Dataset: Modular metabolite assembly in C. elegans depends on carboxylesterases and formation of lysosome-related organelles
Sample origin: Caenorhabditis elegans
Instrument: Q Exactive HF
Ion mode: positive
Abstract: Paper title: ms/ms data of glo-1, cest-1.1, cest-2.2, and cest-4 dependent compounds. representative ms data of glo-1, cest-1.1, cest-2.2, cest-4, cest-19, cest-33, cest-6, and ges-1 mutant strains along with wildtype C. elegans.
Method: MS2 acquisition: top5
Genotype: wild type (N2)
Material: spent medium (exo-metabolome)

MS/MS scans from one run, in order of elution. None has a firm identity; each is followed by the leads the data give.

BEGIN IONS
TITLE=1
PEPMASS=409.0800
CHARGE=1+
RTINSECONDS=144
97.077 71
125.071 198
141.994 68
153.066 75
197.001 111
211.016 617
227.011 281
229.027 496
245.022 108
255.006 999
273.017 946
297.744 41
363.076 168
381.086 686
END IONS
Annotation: Neutral losses: CO to 381.086, CH2O2 to 363.076. Fragments with one fitting formula: 153.066 C7H9N2O2+, 125.071 C6H9N2O+, 97.077 C5H9N2+. Tentative formulas, best first: C18H18ClN2O7+ (89% of fragment height). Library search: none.

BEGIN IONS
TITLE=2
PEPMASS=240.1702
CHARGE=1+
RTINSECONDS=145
72.081 344 C4H10N+
84.960 152
86.097 284 C5H12N+
108.045 999 C6H6NO+
149.024 152
151.087 76 C8H11N2O+
155.064 136
155.081 63 C7H11N2O2+
169.097 411 C8H13N2O2+
194.118 56 C11H16NO2+
197.985 55
208.181 74
222.160 56 C12H20N3O+
240.172 426 C12H22N3O2+ (precursor)
END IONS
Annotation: Tentative composition C12H22N3O2+. Confidence 0.82.

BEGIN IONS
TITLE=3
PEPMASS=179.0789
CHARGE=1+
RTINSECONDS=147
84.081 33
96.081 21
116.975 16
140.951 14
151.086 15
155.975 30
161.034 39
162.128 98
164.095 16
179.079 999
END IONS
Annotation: Ion formula C7H12N2NaO2+; adduct and structure open. This ion alone may not settle the call.

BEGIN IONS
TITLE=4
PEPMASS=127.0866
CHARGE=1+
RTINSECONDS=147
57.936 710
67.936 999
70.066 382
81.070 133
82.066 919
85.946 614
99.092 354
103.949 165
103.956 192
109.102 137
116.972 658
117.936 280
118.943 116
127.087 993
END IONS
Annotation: Ion C6H11N2O+, likely [M+H]+ of C6H10N2O; structure open.

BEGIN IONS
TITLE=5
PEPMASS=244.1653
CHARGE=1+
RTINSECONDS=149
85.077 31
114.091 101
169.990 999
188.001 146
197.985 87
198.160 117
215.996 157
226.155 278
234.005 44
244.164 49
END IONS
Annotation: Ion formula C11H22N3O3+; adduct and structure open. This scan alone may not settle the call. Much of the strong signal is not assigned to this ion.

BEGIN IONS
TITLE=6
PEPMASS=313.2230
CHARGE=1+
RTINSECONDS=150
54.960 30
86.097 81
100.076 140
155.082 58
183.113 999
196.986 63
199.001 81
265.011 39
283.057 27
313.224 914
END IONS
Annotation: Tentative formulas, best first: C15H29N4O3+ (64% of fragment height). The first would be C15H28N4O3 as [M+H]+. Assuming C15H29N4O3+: main product ions: 183.113 C9H15N2O2+, 155.082 C7H11N2O2+, 100.076 C5H10NO+, 86.097 C5H12N+. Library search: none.

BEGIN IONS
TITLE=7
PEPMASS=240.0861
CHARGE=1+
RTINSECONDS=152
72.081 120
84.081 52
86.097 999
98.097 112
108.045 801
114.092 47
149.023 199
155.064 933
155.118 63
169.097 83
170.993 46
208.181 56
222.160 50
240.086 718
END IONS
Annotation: Tentative composition C11H14NO5+. This ion alone may not settle the call.

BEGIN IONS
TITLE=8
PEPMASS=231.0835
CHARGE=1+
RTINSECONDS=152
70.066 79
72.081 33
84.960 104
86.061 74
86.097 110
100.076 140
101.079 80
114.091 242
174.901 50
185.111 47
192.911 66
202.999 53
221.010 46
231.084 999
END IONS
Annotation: No confident formula. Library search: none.

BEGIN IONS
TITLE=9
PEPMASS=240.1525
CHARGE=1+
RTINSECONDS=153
72.081 77 C4H10N+
84.082 31
86.097 823 C5H12N+
98.097 109 C6H12N+
108.045 609
112.112 45 C7H14N+
125.108 39 C7H13N2+
149.023 156
155.064 768 C7H11N2S+
169.098 80
181.097 36
183.113 31
208.181 72 C12H22N3+
240.153 999 C12H22N3S+ (precursor)
END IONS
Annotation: Tentative composition C12H22N3S+. Confidence 0.58.
Possible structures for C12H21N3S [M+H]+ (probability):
- 5-(4,5,6-trimethylpyrimidin-2-yl)sulfanylpentan-1-amine, Cc1nc(SCCCCCN)nc(C)c1C, p=12%
- not listed, p=88%

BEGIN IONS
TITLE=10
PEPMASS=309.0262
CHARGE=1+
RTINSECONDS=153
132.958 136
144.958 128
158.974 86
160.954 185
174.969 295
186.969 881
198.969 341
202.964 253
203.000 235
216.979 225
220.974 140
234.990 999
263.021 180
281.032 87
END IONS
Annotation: Likely inorganic or metal-containing ion. Confidence 0.80.

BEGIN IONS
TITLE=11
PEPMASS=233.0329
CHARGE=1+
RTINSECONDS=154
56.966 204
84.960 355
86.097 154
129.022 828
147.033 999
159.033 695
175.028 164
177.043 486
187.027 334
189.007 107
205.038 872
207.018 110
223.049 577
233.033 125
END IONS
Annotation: Reads as calcium adduct ion (CaC7H13O6+). Confidence 0.70.

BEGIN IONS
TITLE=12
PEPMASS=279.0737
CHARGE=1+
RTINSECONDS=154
109.076 22
120.081 30
121.076 73 C7H9N2+
135.092 390 C8H11N2+
139.087 98 C7H11N2O+
147.053 38
151.087 96 C8H11N2O+
163.087 999
169.097 281 C8H13N2O2+
181.097 537 C9H13N2O2+
189.064 24
261.063 153
279.072 67 C9H16N2O6P+ (precursor)
END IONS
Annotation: Tentative composition C9H16N2O6P+. Confidence 0.51.

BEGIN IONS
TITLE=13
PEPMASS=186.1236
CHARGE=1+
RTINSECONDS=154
55.055 27
60.045 30
69.071 28
72.045 64 C3H6NO+
72.938 52
86.072 46 C3H8N3+
86.097 176 C5H12N+
113.964 162
114.066 806 C4H8N3O+
114.091 50 C6H12NO+
128.107 999 C7H14NO+
145.134 70
169.134 64
186.124 857 C8H16N3O2+ (precursor)
END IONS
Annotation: Ion C8H16N3O2+, likely [M+H]+ of C8H15N3O2; structure open. Confidence 0.87.

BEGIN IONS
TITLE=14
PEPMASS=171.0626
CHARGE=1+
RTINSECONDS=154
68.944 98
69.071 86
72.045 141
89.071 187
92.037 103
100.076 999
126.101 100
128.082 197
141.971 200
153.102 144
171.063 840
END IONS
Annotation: Tentative composition C6H12NaO4+. The call may need more than this one scan.

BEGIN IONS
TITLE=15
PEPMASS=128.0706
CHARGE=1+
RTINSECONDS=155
55.935 67
58.066 110 C3H8N+
58.943 48
69.034 228 C4H5O+
69.071 70 C5H9+
82.066 54 C5H8N+
83.050 143 C5H7O+
86.061 999 C4H8NO+
86.097 91
96.045 61 C5H6NO+
110.061 103 C6H8NO+
111.044 57 C6H7O2+
116.972 121
128.071 408 C6H10NO2+ (precursor)
END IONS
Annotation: Ion C6H10NO2+, likely [M+H]+ of C6H9NO2; structure open. Confidence 0.82.
